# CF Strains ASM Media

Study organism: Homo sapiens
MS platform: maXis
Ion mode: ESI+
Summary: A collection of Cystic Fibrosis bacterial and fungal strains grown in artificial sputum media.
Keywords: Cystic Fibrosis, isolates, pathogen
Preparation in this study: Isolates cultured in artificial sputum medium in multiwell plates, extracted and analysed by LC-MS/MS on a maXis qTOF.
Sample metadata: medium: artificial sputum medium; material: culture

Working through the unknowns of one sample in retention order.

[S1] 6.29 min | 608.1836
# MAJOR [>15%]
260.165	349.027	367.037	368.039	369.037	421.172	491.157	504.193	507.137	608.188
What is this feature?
Formula candidates: C24H34NO17+ (96% of fragment height). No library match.

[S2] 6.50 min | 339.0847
# MAJOR [>15%]
86.097 [C5H12N+]	160.044 [C6H10NO2S+]	186.059 [C8H12NO2S+]	187.062	190.033 [C10H8NOS+]	322.311	323.310	339.084 [precursor]
# MINOR [<15%]
126.039	180.047 [C9H10NOS+]
Best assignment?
[M+H]+ of C15H18N2O3S2; probably Pyochelin Methyl Ester, COC(=O)C1CSC(C2CSC(c3ccccc3O)=N2)N1C or a near isomer.
Possible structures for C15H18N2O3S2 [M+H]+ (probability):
Pyochelin Methyl Ester, COC(=O)C1CSC(C2CSC(c3ccccc3O)=N2)N1C: 0.43
Thiazostatin B, CN1C(C2CSC(c3ccccc3O)=N2)SCC1(C)C(=O)O: 0.18
CCN1C(C(=O)O)CSC1C1CSC(c2ccccc2O)=N1: 0.04
none of these: 0.35

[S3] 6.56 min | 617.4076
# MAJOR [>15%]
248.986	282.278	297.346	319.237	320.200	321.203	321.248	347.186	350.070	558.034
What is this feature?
Tentative composition C40H54N2NaO2+. Another ion of the same compound would help confirm this.

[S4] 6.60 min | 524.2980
# MAJOR [>15%]
339.292 [C21H39O3+]	340.292
# MINOR [<15%]
98.988	109.101 [C8H13+]	111.117 [C8H15+]	167.144 [C11H19O+]	195.107	216.853	282.279 [C18H36NO+]	352.284 [C21H38NO3+]
Which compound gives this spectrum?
Ion C24H47NO9P+, likely [M+H]+ of C24H46NO9P; structure open.

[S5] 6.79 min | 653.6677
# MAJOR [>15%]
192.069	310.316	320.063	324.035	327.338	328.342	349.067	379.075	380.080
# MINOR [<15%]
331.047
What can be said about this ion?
Tentative composition C40H85N4O2+. This scan alone may not settle the call.

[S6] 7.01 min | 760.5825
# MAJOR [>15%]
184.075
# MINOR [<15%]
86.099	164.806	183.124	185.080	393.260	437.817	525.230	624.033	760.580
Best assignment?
Ion C42H83NO8P+, likely [M+H]+ of C42H82NO8P; structure open.

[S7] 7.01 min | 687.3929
# MAJOR [>15%]
315.105	324.032	357.194	393.265 [C23H37O5+]	395.276	541.333 [C27H50NaO9+]	687.389 [precursor]
# MINOR [<15%]
327.342	360.206	503.250
What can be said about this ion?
Tentative composition C33H60NaO13+.

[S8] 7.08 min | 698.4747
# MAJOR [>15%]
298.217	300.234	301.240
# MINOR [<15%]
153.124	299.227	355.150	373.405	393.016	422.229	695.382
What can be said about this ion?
Formula candidates: C36H70NNaO8P+ (71% of fragment height). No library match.

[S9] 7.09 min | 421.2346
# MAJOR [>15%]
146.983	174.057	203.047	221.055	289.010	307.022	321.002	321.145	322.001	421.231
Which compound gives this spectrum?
Tentative composition C18H39NaO7P+. Some main peaks are unassigned, so the spectrum may be mixed.

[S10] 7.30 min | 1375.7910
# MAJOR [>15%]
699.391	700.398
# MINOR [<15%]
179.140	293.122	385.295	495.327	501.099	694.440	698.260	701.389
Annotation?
Composition C68H120NaO26+; not identified further. Another ion of the same compound would help confirm this. Some main peaks are unassigned, so the spectrum may be mixed.

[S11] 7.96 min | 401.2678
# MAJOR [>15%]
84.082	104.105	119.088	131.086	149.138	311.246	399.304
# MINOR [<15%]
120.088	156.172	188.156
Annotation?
Small ions: 131.086 C10H11+, 84.082 C5H10N+. Often a marker: 84.082 (lysine or pipecolate immonium); isomers are possible. No confident formula. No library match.

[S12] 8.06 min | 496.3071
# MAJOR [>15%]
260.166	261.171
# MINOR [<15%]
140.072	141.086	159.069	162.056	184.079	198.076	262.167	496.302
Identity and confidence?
Small ions: 140.072 C7H10NO2+. No confident formula. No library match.

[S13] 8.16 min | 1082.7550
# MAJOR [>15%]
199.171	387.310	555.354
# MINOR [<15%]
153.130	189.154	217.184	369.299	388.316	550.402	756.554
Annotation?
Composition C56H108NO18+; not identified further. Another ion of the same compound would help confirm this.

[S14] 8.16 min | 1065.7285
# MAJOR [>15%]
171.140	189.151	199.171 [C12H23O2+]	217.179 [C12H25O3+]	218.187	293.126	369.302 [C22H41O4+]	387.312 [C22H43O5+]
# MINOR [<15%]
370.299	387.358
What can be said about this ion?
Ion C56H105O18+, likely [2M+H]+ of C28H52O9; structure open. Another ion of the same compound would help confirm this.

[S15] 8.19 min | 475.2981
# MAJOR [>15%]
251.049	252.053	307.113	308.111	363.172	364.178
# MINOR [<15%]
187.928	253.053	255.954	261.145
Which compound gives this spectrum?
Tentative composition C28H44O4P+.

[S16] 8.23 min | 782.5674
# MAJOR [>15%]
146.982	184.075	497.280	782.560
# MINOR [<15%]
86.097 [C5H12N+]	311.266	599.499	599.564	601.525	723.496 [C41H72O8P+]
Identity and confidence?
Probably PC 36:4, C44H80NO8P, as [M+H]+.

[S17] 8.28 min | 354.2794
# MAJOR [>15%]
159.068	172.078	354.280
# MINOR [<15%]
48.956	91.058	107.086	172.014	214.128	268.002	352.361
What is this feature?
Ion C24H36NO+, likely [M+H]+ of C24H35NO; structure open.

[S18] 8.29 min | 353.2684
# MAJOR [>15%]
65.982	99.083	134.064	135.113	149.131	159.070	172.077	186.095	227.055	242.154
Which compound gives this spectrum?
No confident formula. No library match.

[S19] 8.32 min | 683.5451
# MAJOR [>15%]
353.270 [C21H37O4+]	354.272
# MINOR [<15%]
279.693	325.325	495.272	496.266	551.336	607.389	608.405	664.461
Which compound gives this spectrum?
Composition C38H76NaO8+; not identified further. This scan alone may not settle the call.

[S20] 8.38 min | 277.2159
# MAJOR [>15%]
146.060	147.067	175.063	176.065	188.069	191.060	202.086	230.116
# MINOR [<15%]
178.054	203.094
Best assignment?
Tentative composition C18H29O2+. The call may need more than this one scan. Some main peaks are unassigned, so the spectrum may be mixed.

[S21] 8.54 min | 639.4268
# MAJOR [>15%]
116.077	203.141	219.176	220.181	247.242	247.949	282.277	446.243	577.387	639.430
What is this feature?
Tentative composition C39H59O7+. Another ion of the same compound would help confirm this.

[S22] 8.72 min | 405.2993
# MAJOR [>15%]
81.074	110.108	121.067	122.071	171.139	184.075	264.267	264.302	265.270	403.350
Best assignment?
No confident formula. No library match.

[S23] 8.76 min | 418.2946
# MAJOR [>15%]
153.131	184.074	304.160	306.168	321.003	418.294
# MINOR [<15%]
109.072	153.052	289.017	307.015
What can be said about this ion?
No confident formula. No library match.

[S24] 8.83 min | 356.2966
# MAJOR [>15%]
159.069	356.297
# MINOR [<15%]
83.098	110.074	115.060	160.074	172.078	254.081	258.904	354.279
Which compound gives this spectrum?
Tentative composition C24H38NO+. This scan alone may not settle the call.

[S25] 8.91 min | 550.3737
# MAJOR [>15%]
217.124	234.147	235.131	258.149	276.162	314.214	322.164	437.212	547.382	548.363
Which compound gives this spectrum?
No confident formula. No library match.

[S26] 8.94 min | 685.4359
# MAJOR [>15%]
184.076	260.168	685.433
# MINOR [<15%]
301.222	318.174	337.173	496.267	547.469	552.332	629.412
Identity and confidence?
No confident formula. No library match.

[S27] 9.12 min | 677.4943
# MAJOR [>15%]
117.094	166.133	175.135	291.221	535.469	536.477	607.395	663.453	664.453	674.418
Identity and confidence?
Precursor loses C2H8NO4P to 536.477. No confident formula. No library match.

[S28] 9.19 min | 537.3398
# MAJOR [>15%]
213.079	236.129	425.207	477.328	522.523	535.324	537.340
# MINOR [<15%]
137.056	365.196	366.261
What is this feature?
Tentative composition C28H50NaO8+. The call may need more than this one scan. Some main peaks are unassigned, so the spectrum may be mixed.

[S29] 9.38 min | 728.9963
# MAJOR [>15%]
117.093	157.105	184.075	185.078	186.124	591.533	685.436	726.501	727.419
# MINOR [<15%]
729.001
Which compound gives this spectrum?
No confident formula. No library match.

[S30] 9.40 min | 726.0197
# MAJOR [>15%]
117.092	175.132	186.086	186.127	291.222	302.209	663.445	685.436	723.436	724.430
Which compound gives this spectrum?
No confident formula. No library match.
